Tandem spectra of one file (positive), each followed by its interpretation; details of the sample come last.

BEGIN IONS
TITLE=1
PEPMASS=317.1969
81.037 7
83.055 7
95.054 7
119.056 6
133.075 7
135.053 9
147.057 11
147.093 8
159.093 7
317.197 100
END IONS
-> No confident match or formula. RT = 311 s

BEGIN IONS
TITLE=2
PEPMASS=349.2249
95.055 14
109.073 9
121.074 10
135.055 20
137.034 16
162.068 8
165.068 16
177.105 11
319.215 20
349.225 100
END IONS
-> Precursor loses CH2O to 319.215. RT = 317 s

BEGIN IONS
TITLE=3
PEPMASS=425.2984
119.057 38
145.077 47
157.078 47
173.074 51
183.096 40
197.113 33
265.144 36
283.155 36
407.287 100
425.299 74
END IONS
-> Precursor loses H2O to 407.287. RT = 317 s

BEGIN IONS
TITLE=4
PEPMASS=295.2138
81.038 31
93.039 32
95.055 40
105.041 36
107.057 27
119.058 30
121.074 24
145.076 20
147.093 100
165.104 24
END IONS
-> Small ions: 145.076 C9H9N2+. RT = 317 s

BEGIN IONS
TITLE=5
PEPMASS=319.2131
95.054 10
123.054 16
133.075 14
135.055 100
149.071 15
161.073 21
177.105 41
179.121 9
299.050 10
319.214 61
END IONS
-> Not annotated. RT = 319 s

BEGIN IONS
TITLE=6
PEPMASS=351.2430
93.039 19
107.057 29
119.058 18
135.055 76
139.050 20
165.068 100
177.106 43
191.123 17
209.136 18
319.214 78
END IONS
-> Ion formula probably C23H31N2O+. This scan alone may not settle the call. RT = 320 s

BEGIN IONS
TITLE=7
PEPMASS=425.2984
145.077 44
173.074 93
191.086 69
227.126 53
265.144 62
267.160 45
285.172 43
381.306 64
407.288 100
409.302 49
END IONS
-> Precursor loses H2O to 407.288, CO2 to 381.306. RT = 320 s

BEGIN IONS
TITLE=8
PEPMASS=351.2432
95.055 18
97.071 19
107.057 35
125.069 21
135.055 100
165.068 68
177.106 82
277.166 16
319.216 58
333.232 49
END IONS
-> Precursor loses H2O to 333.232, CH4O to 319.216. Ion formula probably C23H31N2O+. This scan alone may not settle the call. Much of the strong signal is not assigned to this ion. RT = 323 s

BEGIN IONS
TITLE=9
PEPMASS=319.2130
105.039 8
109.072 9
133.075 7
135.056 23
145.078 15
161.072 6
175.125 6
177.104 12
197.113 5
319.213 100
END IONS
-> Small ions: 133.075 C8H9N2+. RT = 324 s

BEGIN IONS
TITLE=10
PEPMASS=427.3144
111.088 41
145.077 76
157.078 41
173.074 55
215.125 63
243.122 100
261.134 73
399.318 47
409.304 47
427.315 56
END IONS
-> Precursor loses H2O to 409.304, CO to 399.318. RT = 325 s

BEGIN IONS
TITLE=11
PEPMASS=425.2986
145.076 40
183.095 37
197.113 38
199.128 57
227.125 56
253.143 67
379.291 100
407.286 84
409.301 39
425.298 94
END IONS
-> Precursor loses H2O to 407.286, CH2O2 to 379.291. Small ions: 145.076 C9H9N2+. RT = 329 s

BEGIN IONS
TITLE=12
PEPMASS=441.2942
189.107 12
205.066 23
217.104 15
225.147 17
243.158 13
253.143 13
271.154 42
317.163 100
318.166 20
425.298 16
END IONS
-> Unassigned. RT = 329 s

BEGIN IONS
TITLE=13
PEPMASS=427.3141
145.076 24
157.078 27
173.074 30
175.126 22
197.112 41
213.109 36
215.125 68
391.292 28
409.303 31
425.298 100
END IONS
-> Precursor loses H2O to 409.303, 2 H2O to 391.292. Small ions: 145.076 C9H9N2+. RT = 331 s

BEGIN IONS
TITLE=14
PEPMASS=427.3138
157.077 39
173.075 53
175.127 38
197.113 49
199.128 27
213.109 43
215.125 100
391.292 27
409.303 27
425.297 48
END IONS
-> Precursor loses H2O to 409.303, 2 H2O to 391.292. RT = 333 s

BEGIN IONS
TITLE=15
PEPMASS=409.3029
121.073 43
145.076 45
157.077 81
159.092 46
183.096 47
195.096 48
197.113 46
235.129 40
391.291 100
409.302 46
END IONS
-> Precursor loses H2O to 391.291. Small ions: 145.076 C9H9N2+. RT = 334 s

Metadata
Source: Clitocybe sclerotoidea
Mass spectrometer: impact HD
Sample: material: mushroom fruiting body tissue; extract: methanol; setting: wild collected, mushroom festival, rural
Dataset: Mount Pisgah Mushrooms 2019 Samples
